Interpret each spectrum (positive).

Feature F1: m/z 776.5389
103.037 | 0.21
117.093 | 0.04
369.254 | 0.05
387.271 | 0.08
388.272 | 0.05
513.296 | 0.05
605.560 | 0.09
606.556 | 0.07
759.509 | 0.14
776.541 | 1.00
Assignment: Precursor loses NH3 to 759.509. Small ions: 103.037 C4H7O3+. Elutes at 24.8 min.

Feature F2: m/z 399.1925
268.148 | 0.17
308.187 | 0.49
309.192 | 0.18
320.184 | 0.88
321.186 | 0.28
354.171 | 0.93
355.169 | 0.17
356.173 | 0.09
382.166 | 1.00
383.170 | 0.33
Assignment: Tentative formulas, best first: C19H31N2O5S+, score 0.23; C22H28ClN4O+, score 0.22; C17H32N2NaO5S+, score 0.11. Precursor loses NH3 to 382.166, CH3NO to 354.171. Elutes at 22.0 min.

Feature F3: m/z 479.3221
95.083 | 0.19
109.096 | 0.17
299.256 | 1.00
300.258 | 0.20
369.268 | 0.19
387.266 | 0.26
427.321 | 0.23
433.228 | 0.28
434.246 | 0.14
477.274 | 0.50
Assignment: The ion is C24H47O9+. Another ion of the same compound would help confirm this. Some main peaks are unassigned, so the spectrum may be mixed. Elutes at 22.2 min.

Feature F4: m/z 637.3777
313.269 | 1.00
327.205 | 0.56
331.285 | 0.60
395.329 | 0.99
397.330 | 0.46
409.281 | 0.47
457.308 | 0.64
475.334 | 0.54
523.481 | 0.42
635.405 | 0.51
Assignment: Precursor loses C6H12O6 to 457.308, C12H20O10 to 313.269. Elutes at 21.8 min.

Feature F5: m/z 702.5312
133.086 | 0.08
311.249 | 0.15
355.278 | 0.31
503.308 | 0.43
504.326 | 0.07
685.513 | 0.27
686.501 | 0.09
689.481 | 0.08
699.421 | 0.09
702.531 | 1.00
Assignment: Unassigned. Elutes at 27.9 min.

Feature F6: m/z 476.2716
95.086 | 0.09 (C7H11+)
303.136 | 0.07
313.277 | 0.57
314.295 | 0.08
315.282 | 0.06
429.308 | 0.07
433.231 | 1.00 (C19H39NaO7P+ (loss of C2H5N))
434.233 | 0.26
441.318 | 0.08
476.268 | 0.33 (C21H44NNaO7P+ (precursor))
Assignment: Tentatively the lipid LPE 16:0 (C21H44NO7P, [M+Na]+). Elutes at 21.6 min.

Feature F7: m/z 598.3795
95.083 | 0.03
97.024 | 0.04
109.027 | 0.02
127.038 | 0.02
365.262 | 0.03
383.280 | 0.31
384.280 | 0.07
401.289 | 1.00 (C22H41O6+)
402.293 | 0.26
403.297 | 0.06
Assignment: [M+NH4]+ of C28H52O12; a weak lead is alpha,alpha'-Trehalose 6-palmitate, CCCCCCCCCCCCCCCC(=O)OCC1OC(OC2OC(CO)C(O)C(O)C2O)C(O)C(O)C1O or something close to it. Elutes at 22.3 min.

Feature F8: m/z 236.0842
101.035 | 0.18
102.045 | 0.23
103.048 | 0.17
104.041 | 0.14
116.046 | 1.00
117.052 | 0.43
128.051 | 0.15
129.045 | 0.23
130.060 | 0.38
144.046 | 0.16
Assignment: Precursor loses C5H8O4 to 104.041. Small ions: 103.048 C3H7N2O2+. Elutes at 23.3 min.

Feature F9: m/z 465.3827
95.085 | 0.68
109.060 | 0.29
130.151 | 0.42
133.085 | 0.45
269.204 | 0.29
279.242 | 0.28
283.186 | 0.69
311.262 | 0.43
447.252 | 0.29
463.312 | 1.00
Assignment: Best ion formula, uncertain: C25H53O7+. Another ion of the same compound would help confirm this. Some main peaks are unassigned, so the spectrum may be mixed. Elutes at 28.5 min.

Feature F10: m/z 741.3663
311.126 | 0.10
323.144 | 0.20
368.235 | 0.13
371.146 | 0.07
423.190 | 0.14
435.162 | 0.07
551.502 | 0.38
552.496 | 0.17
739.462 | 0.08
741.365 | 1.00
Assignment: No annotation. Elutes at 23.7 min.

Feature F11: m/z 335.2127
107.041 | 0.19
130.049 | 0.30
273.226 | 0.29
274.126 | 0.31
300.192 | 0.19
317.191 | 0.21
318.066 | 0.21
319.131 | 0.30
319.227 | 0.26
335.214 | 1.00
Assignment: No annotation. Elutes at 21.2 min.

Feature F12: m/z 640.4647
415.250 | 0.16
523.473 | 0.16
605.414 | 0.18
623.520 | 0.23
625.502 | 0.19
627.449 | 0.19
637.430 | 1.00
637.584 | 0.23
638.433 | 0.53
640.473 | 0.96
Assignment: Tentative formulas, best first: C39H62NO6+, score 0.17. Elutes at 29.0 min.

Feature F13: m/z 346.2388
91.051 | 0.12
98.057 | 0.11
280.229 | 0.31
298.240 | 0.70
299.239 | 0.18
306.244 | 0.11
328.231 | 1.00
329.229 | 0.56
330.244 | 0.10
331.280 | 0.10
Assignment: Best ion formula, uncertain: C21H32NO3+. Elutes at 26.0 min.

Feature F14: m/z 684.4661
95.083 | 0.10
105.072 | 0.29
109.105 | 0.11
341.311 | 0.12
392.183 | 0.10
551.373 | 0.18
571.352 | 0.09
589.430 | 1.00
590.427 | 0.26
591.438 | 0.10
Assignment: Tentative formulas, best first: C41H66NO5S+, score 0.10. Elutes at 25.8 min.

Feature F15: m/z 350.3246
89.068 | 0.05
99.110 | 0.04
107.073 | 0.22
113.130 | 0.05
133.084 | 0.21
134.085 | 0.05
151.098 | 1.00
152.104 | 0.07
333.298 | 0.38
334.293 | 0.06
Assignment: Likely formula C19H40O4 ([M+NH4]+, ion C19H44NO4+). Elutes at 27.8 min.

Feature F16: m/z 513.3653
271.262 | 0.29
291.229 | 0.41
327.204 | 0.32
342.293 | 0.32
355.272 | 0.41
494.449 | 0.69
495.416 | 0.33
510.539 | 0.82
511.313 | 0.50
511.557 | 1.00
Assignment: Unknown. Elutes at 28.3 min.

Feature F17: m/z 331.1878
99.043 | 0.07 (C5H7O2+)
105.067 | 0.08
107.081 | 0.10
119.085 | 0.06 (C9H11+)
121.100 | 0.05 (C9H13+)
140.824 | 0.06
157.090 | 0.06
275.129 | 0.65 (C16H19O4+ (loss of C4H8))
277.216 | 0.08
331.192 | 1.00 (C20H27O4+ (precursor))
Assignment: Best ion formula, uncertain: C20H27O4+. A better scan would help confirm this. Elutes at 22.5 min.

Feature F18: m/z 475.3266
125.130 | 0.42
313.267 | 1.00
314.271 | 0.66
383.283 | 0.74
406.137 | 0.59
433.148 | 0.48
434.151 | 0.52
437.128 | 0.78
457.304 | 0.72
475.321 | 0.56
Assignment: Best ion formula, uncertain: C25H47O8+. Another ion of the same compound would help confirm this. Some main peaks are unassigned, so the spectrum may be mixed. Elutes at 21.7 min.

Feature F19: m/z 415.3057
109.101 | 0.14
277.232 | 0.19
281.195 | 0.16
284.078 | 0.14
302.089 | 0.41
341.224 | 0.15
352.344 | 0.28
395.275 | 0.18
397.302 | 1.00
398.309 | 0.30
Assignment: Small ions: 109.101 C8H13+. Elutes at 23.8 min.

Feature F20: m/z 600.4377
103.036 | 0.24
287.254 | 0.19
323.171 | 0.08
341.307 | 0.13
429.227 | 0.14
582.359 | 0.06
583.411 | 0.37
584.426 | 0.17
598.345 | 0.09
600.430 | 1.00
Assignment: Precursor loses NH3 to 583.411. Elutes at 25.1 min.

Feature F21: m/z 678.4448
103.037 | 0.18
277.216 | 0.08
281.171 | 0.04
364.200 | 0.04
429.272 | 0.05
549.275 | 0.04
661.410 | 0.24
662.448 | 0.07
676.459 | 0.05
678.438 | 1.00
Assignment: Precursor loses NH3 to 661.410. Small ions: 103.037 C4H7O3+. Elutes at 23.6 min.

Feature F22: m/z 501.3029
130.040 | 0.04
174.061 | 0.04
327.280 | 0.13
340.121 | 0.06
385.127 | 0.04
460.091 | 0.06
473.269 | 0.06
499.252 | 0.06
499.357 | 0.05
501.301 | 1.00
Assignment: The ion is C24H46NaO9+. Another ion of the same compound would help confirm this. Elutes at 22.8 min.

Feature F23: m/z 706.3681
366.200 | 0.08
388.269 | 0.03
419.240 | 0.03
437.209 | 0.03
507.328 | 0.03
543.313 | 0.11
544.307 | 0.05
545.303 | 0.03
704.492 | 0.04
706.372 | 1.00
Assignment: Tentative formulas, best first: C33H56NO15+, score 0.11. Precursor loses C6H10O5 to 544.307. Elutes at 22.2 min.

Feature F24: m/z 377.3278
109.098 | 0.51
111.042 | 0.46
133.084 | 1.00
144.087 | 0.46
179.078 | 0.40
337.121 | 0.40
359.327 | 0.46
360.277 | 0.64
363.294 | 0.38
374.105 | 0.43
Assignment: Best ion formula, uncertain: C21H45O5+. Another ion of the same compound would help confirm this. Some main peaks are unassigned, so the spectrum may be mixed. Elutes at 28.6 min.

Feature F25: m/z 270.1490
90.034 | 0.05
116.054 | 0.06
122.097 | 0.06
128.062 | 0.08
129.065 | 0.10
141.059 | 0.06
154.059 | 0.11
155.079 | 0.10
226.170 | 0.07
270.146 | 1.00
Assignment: Best ion formula, uncertain: C17H20NO2+. Elutes at 21.3 min.

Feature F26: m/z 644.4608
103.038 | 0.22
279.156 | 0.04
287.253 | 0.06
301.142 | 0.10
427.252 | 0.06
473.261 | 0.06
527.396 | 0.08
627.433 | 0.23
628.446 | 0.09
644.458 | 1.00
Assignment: Tentative formulas, best first: C37H62N3O6+, score 0.38. Precursor loses NH3 to 627.433. Small ions: 103.038 C4H7O3+. Elutes at 25.0 min.

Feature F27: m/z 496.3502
95.081 | 0.06
109.101 | 0.06 (C8H13+)
111.113 | 0.05
299.258 | 1.00 (C18H35O3+)
300.260 | 0.16
305.173 | 0.02
317.269 | 0.34 (C18H37O4+)
318.290 | 0.03
369.259 | 0.04 (C21H37O5+)
494.277 | 0.02
Assignment: Likely the lipid MGMG 15:0 (C24H46O9, [M+NH4]+). Elutes at 22.7 min.

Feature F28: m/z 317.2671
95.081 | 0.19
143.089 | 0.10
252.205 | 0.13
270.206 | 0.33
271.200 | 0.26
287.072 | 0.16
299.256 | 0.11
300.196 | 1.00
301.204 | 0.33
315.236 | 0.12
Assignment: Precursor loses H2O to 299.256. Elutes at 22.7 min.

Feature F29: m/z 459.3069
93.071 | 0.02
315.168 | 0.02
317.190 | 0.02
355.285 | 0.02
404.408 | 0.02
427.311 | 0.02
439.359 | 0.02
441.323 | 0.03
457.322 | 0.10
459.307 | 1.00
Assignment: Best ion formula, uncertain: C23H48KO6+. Another ion of the same compound would help confirm this. Elutes at 27.9 min.

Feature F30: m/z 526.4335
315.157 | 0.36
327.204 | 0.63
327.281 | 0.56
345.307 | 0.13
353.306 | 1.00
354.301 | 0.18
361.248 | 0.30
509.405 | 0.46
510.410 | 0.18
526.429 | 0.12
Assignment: Tentative formulas, best first: C33H56N3O2+, score 0.44. Precursor loses NH3 to 509.405. Elutes at 26.2 min.

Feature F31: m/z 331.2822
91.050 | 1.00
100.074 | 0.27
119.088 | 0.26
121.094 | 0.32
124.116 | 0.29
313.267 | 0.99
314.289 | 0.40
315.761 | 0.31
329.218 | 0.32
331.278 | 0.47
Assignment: Unknown. Elutes at 24.6 min.

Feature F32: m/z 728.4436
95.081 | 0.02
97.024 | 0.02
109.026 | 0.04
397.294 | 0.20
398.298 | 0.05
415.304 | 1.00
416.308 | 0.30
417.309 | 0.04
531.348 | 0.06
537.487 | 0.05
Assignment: Tentative formulas, best first: C36H68NNaO10P+, score 0.23. Elutes at 25.3 min.

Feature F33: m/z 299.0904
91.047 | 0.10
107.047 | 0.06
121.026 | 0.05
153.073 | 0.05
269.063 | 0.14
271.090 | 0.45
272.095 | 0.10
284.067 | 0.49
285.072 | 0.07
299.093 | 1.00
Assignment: Best ion formula, uncertain: C17H15O5+. Elutes at 22.3 min.

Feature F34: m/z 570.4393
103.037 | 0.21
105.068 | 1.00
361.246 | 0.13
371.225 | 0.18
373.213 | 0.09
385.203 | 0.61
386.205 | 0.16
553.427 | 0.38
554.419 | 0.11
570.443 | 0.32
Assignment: Tentative formulas, best first: C32H60NO7+, score 0.22. Small ions: 103.037 C4H7O3+. Elutes at 26.3 min.

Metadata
Organism or sample type: Bacteria (unidentified marine isolate)
Instrument: micrOTOF-Q II
Method: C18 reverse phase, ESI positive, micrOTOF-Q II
Material: bacterial culture extract
Insecticidal activity class: C
Medium: A1 liquid medium
Extract: ethyl acetate
Project: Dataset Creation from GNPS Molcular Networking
Tags: Marine, Bacteria
